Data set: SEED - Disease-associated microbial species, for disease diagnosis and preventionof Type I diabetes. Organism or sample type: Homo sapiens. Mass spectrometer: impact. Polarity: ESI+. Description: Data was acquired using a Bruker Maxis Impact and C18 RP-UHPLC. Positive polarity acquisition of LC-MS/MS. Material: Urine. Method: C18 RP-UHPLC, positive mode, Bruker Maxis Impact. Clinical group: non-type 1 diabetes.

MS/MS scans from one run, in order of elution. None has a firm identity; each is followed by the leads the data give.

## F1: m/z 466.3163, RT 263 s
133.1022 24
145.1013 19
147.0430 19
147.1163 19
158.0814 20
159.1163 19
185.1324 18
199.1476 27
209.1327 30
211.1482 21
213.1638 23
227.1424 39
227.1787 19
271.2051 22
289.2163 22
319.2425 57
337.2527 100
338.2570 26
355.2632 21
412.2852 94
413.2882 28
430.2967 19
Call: Likely glycocholic acid, CC(CCC(=O)NCC(=O)O)C1CCC2C3C(O)CC4CC(O)CCC4(C)C3CC(O)C12C (C26H43NO6, [M+H]+). Class: Steroids and steroid derivatives. (p = 0.84).
Peak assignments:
  133.1022: C10H13+
  145.1013: C11H13+
  147.1163: C11H15+
  158.0814: C7H12NO3+ from *C(C)CCC(=O)NCC(=O)O
  159.1163: C12H15+
  185.1324: C14H17+
  199.1476: C15H19+
  209.1327: C16H17+
  211.1482: C16H19+
  213.1638: C16H21+
  227.1424: C16H19O+
  227.1787: C17H23+
  271.2051: C19H27O+
  289.2163: C19H29O2+
  319.2425: C24H31+
  337.2527: C24H33O+
  355.2632: C24H35O2+
  412.2852: C26H38NO3+
  430.2967: C26H40NO4+
Possible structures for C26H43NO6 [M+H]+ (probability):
  glycocholic acid, CC(CCC(=O)NCC(=O)O)C1CCC2C3C(O)CC4CC(O)CCC4(C)C3CC(O)C12C 0.84
  none of these 0.16

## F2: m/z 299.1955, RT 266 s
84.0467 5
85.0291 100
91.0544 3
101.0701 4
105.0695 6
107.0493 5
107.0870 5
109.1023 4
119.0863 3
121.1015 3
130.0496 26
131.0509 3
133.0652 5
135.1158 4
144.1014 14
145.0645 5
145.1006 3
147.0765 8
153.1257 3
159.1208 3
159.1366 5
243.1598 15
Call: C15H27N2O4+; most likely C15H26N2O4 as [M+H]+. No structure assigned. This scan alone may not settle the call. (p = 0.73).
Peak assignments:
  85.0291: C4H5O2+
  105.0695: C8H9+
  107.0493: C7H7O+
  130.0496: C5H8NO3+
  133.0652: C9H9O+
  144.1014: C7H14NO2+
  145.0645: C10H9O+
  147.0765: C5H11N2O3+
  243.1598: C13H23O4+

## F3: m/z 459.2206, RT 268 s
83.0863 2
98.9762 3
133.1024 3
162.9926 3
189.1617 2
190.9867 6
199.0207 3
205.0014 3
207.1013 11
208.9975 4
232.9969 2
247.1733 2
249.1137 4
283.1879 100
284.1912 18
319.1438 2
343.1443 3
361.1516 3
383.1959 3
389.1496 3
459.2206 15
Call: C20H36NaO10+; most likely C20H36O10 as [M+Na]+. No structure assigned. This scan alone may not settle the call. (p = 0.71).
Peak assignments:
  207.1013: C12H15O3+
  283.1879: C14H28NaO4+
  459.2206: precursor

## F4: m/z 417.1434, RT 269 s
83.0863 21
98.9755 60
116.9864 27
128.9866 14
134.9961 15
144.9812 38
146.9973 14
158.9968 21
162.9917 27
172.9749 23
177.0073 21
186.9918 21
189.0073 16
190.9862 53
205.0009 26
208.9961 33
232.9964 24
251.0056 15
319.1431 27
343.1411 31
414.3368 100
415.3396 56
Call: Reads as metal adduct ion. (p = 0.66)

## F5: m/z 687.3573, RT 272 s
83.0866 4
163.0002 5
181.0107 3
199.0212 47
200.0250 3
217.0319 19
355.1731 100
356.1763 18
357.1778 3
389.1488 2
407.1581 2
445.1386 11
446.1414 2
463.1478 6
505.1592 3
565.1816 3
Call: Ion formula probably C32H56NaO14+. Class: Organooxygen compounds. (p = 0.86).
Peak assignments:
  163.0002: C6H4NaO4+
  199.0212: C6H8NaO6+
  217.0319: C6H10NaO7+
  355.1731: C16H28NaO7+

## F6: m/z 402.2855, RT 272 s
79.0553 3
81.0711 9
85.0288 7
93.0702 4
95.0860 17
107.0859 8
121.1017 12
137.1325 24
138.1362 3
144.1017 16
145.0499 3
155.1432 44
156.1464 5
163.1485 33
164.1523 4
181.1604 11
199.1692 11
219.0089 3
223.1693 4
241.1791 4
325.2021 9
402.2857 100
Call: C21H40NO6+; most likely C21H39NO6 as [M+H]+. No structure assigned. (p = 0.90).
Peak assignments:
  85.0288: C4H5O2+
  93.0702: C7H9+
  95.0860: C7H11+
  107.0859: C8H11+
  121.1017: C9H13+
  137.1325: C10H17+
  144.1017: C7H14NO2+
  145.0499: C6H9O4+
  155.1432: C10H19O+
  163.1485: C12H19+
  199.1692: C12H23O2+
  223.1693: C14H23O2+
  241.1791: C14H25O3+
  325.2021: C18H29O5+
  402.2857: precursor

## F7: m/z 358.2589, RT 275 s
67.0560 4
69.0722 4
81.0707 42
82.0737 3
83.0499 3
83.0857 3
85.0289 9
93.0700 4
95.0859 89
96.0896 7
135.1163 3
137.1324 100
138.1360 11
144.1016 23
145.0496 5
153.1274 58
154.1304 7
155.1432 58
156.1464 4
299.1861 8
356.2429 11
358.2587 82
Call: C19H36NO5+; most likely C19H35NO5 as [M+H]+. No structure assigned. (p = 0.76).
Peak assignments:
  81.0707: C6H9+
  85.0289: C4H5O2+
  93.0700: C7H9+
  95.0859: C7H11+
  137.1324: C10H17+
  144.1016: C7H14NO2+
  145.0496: C6H9O4+
  153.1274: C10H17O+
  155.1432: C10H19O+
  299.1861: C16H27O5+
  358.2587: precursor

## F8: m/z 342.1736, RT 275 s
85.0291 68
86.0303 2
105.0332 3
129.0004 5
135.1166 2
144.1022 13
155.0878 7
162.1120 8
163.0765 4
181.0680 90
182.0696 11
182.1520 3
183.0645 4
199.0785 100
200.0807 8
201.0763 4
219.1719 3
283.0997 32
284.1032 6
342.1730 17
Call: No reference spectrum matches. Candidate ion formulas, none certain: C17H28NO4S+, score 0.64. Top candidate: [M+H]+ of C17H27NO4S. Assuming C17H28NO4S+: fragment formulas: 283.0997 C14H19O4S+, 199.0785 C10H15O2S+, 181.0680 C10H13OS+, 162.1120 C7H16NO3+, 144.1022 C7H14NO2+, 129.0004 C5H5O2S+, 85.0291 C4H5O2+. Neutral losses: C3H9N to 283.0997.

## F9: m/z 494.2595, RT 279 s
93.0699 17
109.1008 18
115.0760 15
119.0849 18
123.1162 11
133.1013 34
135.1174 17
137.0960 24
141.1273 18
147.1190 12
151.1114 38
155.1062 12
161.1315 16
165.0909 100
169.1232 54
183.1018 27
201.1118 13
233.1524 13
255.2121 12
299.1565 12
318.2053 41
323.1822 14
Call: Ion formula probably C22H40NO11+. (p = 0.54).
Peak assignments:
  93.0699: C7H9+
  109.1008: C8H13+
  115.0760: C6H11O2+
  119.0849: C9H11+
  123.1162: C9H15+
  133.1013: C10H13+
  135.1174: C10H15+
  137.0960: C9H13O+
  141.1273: C9H17O+
  151.1114: C10H15O+
  155.1062: C9H15O2+
  165.0909: C10H13O2+
  169.1232: C10H17O2+
  183.1018: C10H15O3+
  201.1118: C10H17O4+
Possible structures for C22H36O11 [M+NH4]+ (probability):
  CC(C)=CCCC(C)=CC(=O)OC1OC(COC2OC(C)C(O)C(O)C2O)C(O)C(O)C1O 0.06
  C=CC(=C)CCC=C(C)COC1OC(CO)C(OC2OC(CO)C(O)C(O)C2O)C(O)C1O 0.05
  none of these 0.89

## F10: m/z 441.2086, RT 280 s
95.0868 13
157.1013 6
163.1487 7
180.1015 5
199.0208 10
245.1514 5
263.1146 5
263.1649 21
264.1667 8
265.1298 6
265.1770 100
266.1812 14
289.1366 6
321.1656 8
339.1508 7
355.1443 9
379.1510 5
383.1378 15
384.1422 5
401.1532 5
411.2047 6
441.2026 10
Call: C20H34NaO9+; most likely C20H34O9 as [M+Na]+. No structure assigned. This scan alone may not settle the call. (p = 0.83).
Peak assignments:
  157.1013: C12H13+
  163.1487: C12H19+
  199.0208: C6H8NaO6+
  245.1514: C14H22NaO2+
  263.1649: C16H23O3+
  265.1770: C14H26NaO3+

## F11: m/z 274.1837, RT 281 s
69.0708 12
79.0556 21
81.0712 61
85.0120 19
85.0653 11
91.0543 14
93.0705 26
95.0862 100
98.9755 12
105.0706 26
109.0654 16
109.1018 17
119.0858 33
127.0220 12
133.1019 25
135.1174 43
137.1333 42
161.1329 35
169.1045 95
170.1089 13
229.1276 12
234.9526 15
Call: Ion formula probably C14H28NO2S+. (p = 0.76).
Peak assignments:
  69.0708: C5H9+
  85.0653: C5H9O+
  91.0543: C7H7+
  93.0705: C7H9+
  95.0862: C7H11+
  105.0706: C8H9+
  109.0654: C7H9O+
  109.1018: C8H13+
  119.0858: C9H11+
  127.0220: C6H7OS+
  133.1019: C10H13+
  135.1174: C10H15+
  137.1333: C10H17+
  161.1329: C12H17+
  169.1045: C10H17S+

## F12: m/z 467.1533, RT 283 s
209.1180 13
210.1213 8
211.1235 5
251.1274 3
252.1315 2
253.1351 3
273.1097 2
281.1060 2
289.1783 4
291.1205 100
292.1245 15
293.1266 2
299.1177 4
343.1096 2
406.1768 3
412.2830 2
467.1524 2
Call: C20H28NaO11+; most likely C20H28O11 as [M+Na]+. No structure assigned. (p = 0.89).
Peak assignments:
  209.1180: C12H17O3+
  291.1205: C14H20NaO5+
  467.1524: precursor

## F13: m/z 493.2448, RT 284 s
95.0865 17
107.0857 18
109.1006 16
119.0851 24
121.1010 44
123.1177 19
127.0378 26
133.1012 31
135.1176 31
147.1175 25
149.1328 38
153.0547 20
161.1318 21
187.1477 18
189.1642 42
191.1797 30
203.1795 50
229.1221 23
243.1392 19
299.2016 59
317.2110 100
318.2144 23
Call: Ion formula probably C26H37O9+. (p = 0.56).
Peak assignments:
  95.0865: C7H11+
  107.0857: C8H11+
  109.1006: C8H13+
  119.0851: C9H11+
  121.1010: C9H13+
  123.1177: C9H15+
  133.1012: C10H13+
  135.1176: C10H15+
  147.1175: C11H15+
  149.1328: C11H17+
  153.0547: C8H9O3+
  161.1318: C12H17+
  187.1477: C14H19+
  189.1642: C14H21+
  191.1797: C14H23+
  203.1795: C15H23+
  229.1221: C15H17O2+
  299.2016: C20H27O2+
  317.2110: C20H29O3+

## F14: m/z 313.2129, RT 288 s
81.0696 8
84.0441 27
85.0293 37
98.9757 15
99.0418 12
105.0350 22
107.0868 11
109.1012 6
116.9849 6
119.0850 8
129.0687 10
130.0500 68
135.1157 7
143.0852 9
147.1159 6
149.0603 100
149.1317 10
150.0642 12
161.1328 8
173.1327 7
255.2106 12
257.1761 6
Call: A weak lead: FA 11:1 amide of glutamine, C16H28N2O4, [M+H]+. (p = 0.57).
Peak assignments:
  81.0696: C6H9+
  84.0441: C4H6NO+
  85.0293: C4H5O2+
  109.1012: C8H13+
  119.0850: C9H11+
  130.0500: C5H8NO3+
  143.0852: C11H11+
  149.0603: C9H9O2+
  149.1317: C11H17+
  161.1328: C12H17+
  173.1327: C13H17+

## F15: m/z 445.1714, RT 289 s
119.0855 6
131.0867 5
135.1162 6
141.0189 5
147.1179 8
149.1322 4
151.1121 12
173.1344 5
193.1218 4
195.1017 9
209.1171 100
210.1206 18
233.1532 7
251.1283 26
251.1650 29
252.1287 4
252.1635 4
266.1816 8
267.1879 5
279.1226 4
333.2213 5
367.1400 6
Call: C20H29O11+; most likely C20H28O11 as [M+H]+. No structure assigned. This scan alone may not settle the call. (p = 0.83).
Peak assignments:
  119.0855: C9H11+
  135.1162: C10H15+
  141.0189: C6H5O4+
  147.1179: C11H15+
  151.1121: C10H15O+
  193.1218: C12H17O2+
  195.1017: C11H15O3+
  209.1171: C12H17O3+
  233.1532: C15H21O2+
  251.1283: C14H19O4+
  251.1650: C15H23O3+
  367.1400: C18H23O8+
Possible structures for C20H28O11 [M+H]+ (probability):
  CCCCCc1oc(CCC(=O)OC2OC(C(=O)O)C(O)C(O)C2O)c(C(=O)O)c1C (in silico) 0.10
  none of these 0.90

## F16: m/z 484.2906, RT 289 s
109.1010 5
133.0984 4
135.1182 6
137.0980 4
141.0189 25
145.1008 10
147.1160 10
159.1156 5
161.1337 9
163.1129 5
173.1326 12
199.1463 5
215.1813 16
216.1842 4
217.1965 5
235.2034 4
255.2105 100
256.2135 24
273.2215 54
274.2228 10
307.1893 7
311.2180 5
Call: Likely Androsterone glucuronide, CC12CCC3C(CCC4CC(OC5OC(C(=O)O)C(O)C(O)C5O)CCC43C)C1CCC2=O or a close isomer (C25H38O8, [M+NH4]+). Class: Steroids and steroid derivatives. This scan alone may not settle the call. (p = 0.74).
Peak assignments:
  109.1010: C8H13+
  141.0189: C6H5O4+
  145.1008: C11H13+
  147.1160: C11H15+
  173.1326: C13H17+
  255.2105: C19H27+
  273.2215: C19H29O+
Possible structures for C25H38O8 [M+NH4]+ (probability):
  Androsterone glucuronide, CC12CCC3C(CCC4CC(OC5OC(C(=O)O)C(O)C(O)C5O)CCC43C)C1CCC2=O 0.74
  5alpha-dihydrotestosterone 17-O-(beta-glucuronate), CC12CCC(=O)CC1CCC1C2CCC2(C)C(OC3OC(C(=O)O)C(O)C(O)C3O)CCC12 0.06
  CC12CCC3C(CCC4CC(OC(=O)C5OC(O)C(O)C(O)C5O)CCC43C)C1CCC2=O 0.04
  CC12CCC3C(CCC4CC(OC(=O)C(O)C(O)C(O)C(O)C=O)CCC43C)C1CCC2=O 0.03
  none of these 0.13

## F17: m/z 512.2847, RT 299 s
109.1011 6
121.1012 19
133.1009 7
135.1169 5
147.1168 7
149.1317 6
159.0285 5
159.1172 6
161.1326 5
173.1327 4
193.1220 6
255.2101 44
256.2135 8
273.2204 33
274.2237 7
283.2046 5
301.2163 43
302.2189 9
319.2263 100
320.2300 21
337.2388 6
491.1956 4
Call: C26H42NO9+; most likely C26H38O9 as [M+NH4]+. No structure assigned. (p = 0.89).
Peak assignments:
  109.1011: C8H13+
  121.1012: C9H13+
  133.1009: C10H13+
  135.1169: C10H15+
  147.1168: C11H15+
  149.1317: C11H17+
  159.0285: C6H7O5+
  159.1172: C12H15+
  161.1326: C12H17+
  173.1327: C13H17+
  193.1220: C12H17O2+
  255.2101: C19H27+
  301.2163: C20H29O2+
  319.2263: C20H31O3+
  337.2388: C20H33O4+

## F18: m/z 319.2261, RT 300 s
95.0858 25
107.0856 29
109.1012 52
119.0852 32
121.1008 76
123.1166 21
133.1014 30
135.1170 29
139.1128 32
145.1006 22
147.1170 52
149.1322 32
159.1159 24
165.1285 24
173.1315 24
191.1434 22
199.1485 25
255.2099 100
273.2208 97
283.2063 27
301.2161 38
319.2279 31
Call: C20H31O3+; most likely C20H30O3 as [M+H]+. No structure assigned. Class: Prenol lipids. (p = 0.95).
Peak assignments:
  95.0858: C7H11+
  107.0856: C8H11+
  109.1012: C8H13+
  119.0852: C9H11+
  121.1008: C9H13+
  123.1166: C9H15+
  133.1014: C10H13+
  135.1170: C10H15+
  139.1128: C9H15O+
  145.1006: C11H13+
  147.1170: C11H15+
  149.1322: C11H17+
  191.1434: C13H19O+
  199.1485: C15H19+
  273.2208: C19H29O+
  283.2063: C20H27O+
  301.2161: C20H29O2+
  319.2279: precursor
Possible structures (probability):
  Isosteviol, CC12CCC3C(CCC4C(C)(C(=O)O)CCCC34C)(CC1=O)C2 as [M+H]+ 0.23
  Steviol, C=C1CC23CCC4C(C)(C(=O)O)CCCC4(C)C2CCC1(O)C3 as [M+H]+ 0.12
  C=C1CCC2C(C)(C(=O)O)CCCC2(C)C1CCC(=CCO)CO as [M+H-H2O]+ 0.08
  none of these 0.57

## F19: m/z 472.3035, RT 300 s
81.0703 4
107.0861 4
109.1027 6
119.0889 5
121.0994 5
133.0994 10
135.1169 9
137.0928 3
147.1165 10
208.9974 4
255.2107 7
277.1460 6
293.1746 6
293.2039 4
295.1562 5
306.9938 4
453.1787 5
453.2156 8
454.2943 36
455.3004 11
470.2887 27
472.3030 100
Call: Ion formula probably C26H43NNaO5+. (p = 0.79).
Peak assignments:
  81.0703: C6H9+
  107.0861: C8H11+
  135.1169: C10H15+
  147.1165: C11H15+
  255.2107: C19H27+
  293.1746: C17H25O4+
  454.2943: C26H41NNaO4+
  472.3030: precursor

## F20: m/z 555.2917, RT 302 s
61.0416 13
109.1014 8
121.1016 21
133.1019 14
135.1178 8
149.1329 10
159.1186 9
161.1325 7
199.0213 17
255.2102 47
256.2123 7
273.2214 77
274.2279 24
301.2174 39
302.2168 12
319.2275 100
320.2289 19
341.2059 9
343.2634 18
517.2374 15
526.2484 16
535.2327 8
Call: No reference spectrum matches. No confident formula. Fragments with one fitting formula: 161.1325 C12H17+, 149.1329 C11H17+, 121.1016 C9H13+, 109.1014 C8H13+.

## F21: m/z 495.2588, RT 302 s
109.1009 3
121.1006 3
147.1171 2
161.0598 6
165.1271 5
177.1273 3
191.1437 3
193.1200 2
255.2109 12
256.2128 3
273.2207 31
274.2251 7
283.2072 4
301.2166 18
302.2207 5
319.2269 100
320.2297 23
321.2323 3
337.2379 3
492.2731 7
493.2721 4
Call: Ion formula probably C26H39O9+. (p = 0.62).
Peak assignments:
  161.0598: C10H9O2+
  165.1271: C11H17O+
  255.2109: C19H27+
  273.2207: C19H29O+
  301.2166: C20H29O2+
  319.2269: C20H31O3+
Possible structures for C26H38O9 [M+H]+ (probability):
  CC12CCC3C(CCC4C(C)(C(=O)OC5OC(C(=O)O)C(O)C(O)C5O)CCCC34C)(CC1=O)C2 (in silico) 0.11
  none of these 0.89

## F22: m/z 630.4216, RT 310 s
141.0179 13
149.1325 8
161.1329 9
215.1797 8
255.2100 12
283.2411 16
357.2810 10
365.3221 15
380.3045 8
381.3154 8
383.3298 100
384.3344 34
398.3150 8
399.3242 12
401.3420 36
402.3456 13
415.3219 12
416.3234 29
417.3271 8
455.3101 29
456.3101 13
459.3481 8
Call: Ion formula probably C33H60NO10+. This scan alone may not settle the call.
